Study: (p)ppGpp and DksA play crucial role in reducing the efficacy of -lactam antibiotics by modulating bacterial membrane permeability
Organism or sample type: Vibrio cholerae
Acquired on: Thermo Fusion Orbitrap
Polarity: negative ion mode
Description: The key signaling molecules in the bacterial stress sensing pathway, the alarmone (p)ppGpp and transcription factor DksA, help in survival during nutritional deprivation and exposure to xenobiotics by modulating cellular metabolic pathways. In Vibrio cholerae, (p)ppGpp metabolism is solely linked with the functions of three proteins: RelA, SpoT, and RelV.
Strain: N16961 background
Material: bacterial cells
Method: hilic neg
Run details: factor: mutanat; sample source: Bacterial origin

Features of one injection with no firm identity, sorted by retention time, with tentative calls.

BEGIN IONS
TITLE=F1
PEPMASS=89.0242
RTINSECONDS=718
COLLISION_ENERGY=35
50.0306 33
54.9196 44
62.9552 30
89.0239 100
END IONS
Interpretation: Best ion formula, uncertain: C3H5O3-. A better scan would help confirm this. Much of the strong signal is not assigned to this ion.

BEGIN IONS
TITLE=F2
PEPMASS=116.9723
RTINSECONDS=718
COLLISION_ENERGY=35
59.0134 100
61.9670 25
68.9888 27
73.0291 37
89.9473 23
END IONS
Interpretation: No formula scored well. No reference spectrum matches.

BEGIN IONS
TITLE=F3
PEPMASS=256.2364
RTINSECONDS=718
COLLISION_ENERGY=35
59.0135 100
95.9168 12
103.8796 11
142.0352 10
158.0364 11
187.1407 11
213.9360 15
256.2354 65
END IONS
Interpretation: Likely formula C16H32O2 ([M-H]-, ion C16H31O2-). What was isolated is the M+1 isotope of that ion. Confidence 0.84.
